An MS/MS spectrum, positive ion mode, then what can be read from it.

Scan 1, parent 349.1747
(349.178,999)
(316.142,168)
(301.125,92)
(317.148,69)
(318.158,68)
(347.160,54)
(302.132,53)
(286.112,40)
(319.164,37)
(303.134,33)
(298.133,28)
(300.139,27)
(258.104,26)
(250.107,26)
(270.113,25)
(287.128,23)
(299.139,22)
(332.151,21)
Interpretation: Likely metal adduct ion. Estimated probability 0.58. Retention 1.9 min.

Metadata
Source given for the study: Actinobacterial Strains
MS platform: Bruker micrOTOF-QIII
Preparation in this study: Bacterial strain extracts analysed by LC-MS on a Bruker micrOTOF-QIII.
Strain: cnb158
Method: Bruker micrOTOF-QIII
Project: Extracts and Metadata of 1000 Marine Actinobacterial Strains
